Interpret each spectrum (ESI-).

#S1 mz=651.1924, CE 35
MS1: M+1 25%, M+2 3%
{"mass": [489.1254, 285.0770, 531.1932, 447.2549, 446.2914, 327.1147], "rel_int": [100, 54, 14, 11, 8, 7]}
Tentative composition C30H35O16-. Observed at 38.5 min.
Peak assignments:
285.0770 C16H13O5-
489.1254 C20H25O14-

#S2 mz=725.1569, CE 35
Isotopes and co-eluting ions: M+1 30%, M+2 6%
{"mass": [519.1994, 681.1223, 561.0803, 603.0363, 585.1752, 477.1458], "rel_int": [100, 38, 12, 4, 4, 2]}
Tentative composition C31H33O20-. This scan alone may not settle the call. Observed at 38.6 min.

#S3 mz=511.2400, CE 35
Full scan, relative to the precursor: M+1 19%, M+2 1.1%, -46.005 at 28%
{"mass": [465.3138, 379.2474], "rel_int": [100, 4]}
Ion formula C22H39O13-; adduct and structure open. This scan alone may not settle the call. Much of the strong signal is not assigned to this ion. Observed at 39.0 min.

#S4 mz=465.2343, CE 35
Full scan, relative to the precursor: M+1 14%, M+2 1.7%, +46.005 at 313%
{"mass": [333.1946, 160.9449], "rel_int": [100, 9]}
Tentative composition C21H37O11-. Another ion of the same compound would help confirm this. Observed at 39.0 min.

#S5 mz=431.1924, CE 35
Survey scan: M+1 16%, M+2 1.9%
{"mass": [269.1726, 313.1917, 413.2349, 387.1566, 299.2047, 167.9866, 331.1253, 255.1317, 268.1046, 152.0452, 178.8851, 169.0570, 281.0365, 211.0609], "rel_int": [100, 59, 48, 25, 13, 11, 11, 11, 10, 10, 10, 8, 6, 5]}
Tentative composition C20H31O10-. This scan alone may not settle the call. Much of the strong signal is not assigned to this ion. Observed at 39.0 min.

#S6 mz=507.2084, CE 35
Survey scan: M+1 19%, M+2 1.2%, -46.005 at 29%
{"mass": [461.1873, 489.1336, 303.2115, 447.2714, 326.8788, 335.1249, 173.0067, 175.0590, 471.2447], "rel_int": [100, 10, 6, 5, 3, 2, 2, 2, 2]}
Tentative composition C22H35O13-. This scan alone may not settle the call. Much of the strong signal is not assigned to this ion. Observed at 39.1 min.

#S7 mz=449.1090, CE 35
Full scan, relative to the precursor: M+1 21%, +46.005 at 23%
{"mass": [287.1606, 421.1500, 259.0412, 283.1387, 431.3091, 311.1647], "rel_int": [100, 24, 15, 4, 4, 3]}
Tentative composition C21H21O11-. This scan alone may not settle the call. Much of the strong signal is not assigned to this ion. Observed at 39.2 min.

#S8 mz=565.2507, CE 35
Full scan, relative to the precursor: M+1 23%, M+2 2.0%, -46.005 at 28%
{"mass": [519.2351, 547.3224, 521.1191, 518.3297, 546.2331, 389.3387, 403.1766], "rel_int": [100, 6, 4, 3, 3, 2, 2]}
Tentative composition C25H41O14-. This scan alone may not settle the call. Much of the strong signal is not assigned to this ion. Observed at 39.2 min.

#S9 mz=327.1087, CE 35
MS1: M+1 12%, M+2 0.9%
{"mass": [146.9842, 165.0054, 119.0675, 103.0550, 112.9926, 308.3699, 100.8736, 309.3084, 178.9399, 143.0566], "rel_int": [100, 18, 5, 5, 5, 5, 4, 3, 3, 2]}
Ion formula C15H19O8-; adduct and structure open. This scan alone may not settle the call. Much of the strong signal is not assigned to this ion. Observed at 39.3 min.

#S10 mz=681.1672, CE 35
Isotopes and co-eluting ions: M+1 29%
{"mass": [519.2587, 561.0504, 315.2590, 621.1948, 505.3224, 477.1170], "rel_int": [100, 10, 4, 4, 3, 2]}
Ion formula C30H33O18-; adduct and structure open. This scan alone may not settle the call. Much of the strong signal is not assigned to this ion. Observed at 39.3 min.

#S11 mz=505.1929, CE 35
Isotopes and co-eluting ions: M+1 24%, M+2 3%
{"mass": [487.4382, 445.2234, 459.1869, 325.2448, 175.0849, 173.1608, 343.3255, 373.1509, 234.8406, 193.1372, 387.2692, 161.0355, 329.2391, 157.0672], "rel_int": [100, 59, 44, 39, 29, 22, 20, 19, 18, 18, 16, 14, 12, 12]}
Tentative composition C22H33O13-. Much of the strong signal is not assigned to this ion. Observed at 39.3 min.

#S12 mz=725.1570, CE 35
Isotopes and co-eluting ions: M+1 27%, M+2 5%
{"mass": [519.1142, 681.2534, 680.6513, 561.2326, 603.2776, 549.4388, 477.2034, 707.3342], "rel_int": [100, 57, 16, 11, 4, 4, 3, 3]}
Tentative composition C31H33O20-. Observed at 39.4 min.
Peak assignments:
519.1142 C24H23O13-

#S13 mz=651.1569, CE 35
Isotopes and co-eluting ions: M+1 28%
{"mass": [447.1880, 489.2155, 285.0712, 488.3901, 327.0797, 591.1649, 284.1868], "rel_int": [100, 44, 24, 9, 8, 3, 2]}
Ion formula C29H31O17-; adduct and structure open. This scan alone may not settle the call. Much of the strong signal is not assigned to this ion. Observed at 39.5 min.

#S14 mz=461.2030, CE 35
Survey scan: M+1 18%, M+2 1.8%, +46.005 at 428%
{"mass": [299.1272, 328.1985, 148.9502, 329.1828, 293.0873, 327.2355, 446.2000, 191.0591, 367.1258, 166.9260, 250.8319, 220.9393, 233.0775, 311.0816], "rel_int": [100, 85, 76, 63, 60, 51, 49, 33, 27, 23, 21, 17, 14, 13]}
Tentative composition C21H33O11-. Another ion of the same compound would help confirm this. Much of the strong signal is not assigned to this ion. Observed at 39.8 min.

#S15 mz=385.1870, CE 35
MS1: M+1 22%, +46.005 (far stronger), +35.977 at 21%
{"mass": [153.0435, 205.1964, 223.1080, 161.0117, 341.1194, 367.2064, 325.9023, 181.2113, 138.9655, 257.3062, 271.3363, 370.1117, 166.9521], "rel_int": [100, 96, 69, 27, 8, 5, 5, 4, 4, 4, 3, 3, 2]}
Tentative composition C19H29O8-. Another ion of the same compound would help confirm this. Much of the strong signal is not assigned to this ion. Observed at 39.8 min.

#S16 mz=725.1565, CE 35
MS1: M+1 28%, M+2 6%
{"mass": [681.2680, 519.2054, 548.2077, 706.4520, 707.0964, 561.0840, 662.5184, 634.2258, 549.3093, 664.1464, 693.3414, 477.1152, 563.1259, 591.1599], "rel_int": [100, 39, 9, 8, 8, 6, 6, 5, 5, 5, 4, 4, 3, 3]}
Tentative composition C31H33O20-. This scan alone may not settle the call. Much of the strong signal is not assigned to this ion. Observed at 39.8 min.

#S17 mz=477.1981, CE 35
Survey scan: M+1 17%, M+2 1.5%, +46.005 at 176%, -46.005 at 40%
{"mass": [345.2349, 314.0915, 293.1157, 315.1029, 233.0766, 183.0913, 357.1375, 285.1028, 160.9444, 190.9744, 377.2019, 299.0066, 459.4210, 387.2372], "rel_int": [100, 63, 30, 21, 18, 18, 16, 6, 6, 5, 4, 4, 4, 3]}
Tentative composition C21H33O12-. Another ion of the same compound would help confirm this. Much of the strong signal is not assigned to this ion. Observed at 40.0 min.

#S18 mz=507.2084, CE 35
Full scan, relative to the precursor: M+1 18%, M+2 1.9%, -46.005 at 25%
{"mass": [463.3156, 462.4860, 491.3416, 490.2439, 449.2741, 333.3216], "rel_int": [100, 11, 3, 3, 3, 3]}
Tentative composition C22H35O13-. This scan alone may not settle the call. Much of the strong signal is not assigned to this ion. Observed at 40.2 min.

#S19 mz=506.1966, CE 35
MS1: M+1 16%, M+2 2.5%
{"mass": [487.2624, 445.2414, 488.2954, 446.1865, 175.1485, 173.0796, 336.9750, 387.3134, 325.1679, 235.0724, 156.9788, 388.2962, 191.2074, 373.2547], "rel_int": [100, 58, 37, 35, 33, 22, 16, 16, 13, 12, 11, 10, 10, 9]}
Tentative composition C22H33O13-. What was isolated is the M+1 isotope of that ion. Observed at 40.2 min.

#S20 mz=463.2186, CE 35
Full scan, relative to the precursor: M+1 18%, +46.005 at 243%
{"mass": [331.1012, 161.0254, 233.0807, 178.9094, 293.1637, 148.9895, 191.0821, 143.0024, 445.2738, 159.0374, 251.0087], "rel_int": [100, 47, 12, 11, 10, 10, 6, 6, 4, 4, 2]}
Tentative composition C21H35O11-. Another ion of the same compound would help confirm this. Observed at 40.3 min.

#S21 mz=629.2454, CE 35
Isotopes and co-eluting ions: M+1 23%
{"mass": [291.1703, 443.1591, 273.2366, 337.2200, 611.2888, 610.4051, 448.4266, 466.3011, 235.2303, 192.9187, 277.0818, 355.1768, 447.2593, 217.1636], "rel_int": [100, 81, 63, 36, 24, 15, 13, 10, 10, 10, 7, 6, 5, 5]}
Candidate ion formulas, none certain: C24H46N4O9PS2- (score 0.16, explains 71%). Observed at 40.3 min.

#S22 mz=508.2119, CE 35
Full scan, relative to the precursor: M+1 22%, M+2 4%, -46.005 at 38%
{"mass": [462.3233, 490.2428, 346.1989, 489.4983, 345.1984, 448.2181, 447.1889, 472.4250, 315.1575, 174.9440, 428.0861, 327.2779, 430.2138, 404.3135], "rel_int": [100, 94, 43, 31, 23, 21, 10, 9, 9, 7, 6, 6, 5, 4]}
Tentative composition C22H35O13-. What was isolated is the M+1 isotope of that ion. Observed at 40.5 min.

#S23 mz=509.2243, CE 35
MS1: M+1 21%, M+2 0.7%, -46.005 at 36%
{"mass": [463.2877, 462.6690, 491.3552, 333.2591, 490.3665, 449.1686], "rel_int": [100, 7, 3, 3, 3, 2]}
Ion formula C22H37O13-; adduct and structure open. Another ion of the same compound would help confirm this. Much of the strong signal is not assigned to this ion. Observed at 40.5 min.

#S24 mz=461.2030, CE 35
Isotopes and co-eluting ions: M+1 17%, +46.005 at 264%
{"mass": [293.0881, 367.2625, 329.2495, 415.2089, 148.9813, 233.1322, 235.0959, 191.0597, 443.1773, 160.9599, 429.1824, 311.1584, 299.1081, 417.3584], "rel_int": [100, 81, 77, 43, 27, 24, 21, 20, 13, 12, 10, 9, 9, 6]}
Tentative composition C21H33O11-. This scan alone may not settle the call. Much of the strong signal is not assigned to this ion. Observed at 40.6 min.

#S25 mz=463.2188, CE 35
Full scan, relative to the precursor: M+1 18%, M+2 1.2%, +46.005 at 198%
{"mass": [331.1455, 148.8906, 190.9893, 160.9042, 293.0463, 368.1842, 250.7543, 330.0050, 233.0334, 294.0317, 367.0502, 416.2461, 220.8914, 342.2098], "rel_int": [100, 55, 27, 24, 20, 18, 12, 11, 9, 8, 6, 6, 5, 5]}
Ion formula C21H35O11-; adduct and structure open. This scan alone may not settle the call. Much of the strong signal is not assigned to this ion. Observed at 40.8 min.

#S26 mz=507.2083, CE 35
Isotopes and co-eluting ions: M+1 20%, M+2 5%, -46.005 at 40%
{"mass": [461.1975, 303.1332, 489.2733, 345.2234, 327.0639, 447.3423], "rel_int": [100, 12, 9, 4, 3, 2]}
Tentative composition C22H35O13-. Observed at 40.8 min.

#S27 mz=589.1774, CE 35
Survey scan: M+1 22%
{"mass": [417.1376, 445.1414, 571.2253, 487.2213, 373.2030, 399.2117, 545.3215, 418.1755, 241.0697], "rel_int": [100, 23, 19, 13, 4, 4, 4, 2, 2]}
Candidate ion formulas, none certain: C33H28F3N2O3S- (score 0.40, explains 77%). Observed at 40.8 min.

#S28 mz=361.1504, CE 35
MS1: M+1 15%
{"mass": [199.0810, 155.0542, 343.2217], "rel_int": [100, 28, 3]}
Tentative composition C16H25O9-. Another ion of the same compound would help confirm this. Observed at 40.9 min.

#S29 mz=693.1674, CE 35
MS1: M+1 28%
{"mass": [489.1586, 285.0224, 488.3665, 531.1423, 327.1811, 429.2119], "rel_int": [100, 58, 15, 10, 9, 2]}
Candidate ion formulas, none certain: C24H38O21P- (score 0.31, explains 82%). Observed at 40.9 min.

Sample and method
Listed for the study as a whole: Petroselinum crispum, blank sample
Mass spectrometer: LTQ-FT (Thermo Fisher Scientific)
Sample metadata: treatment: greenhouse grown, 34S labeled; tissue: shoot; cultivar: Paramount
Data set: LC-MS analysis of parsley
Repository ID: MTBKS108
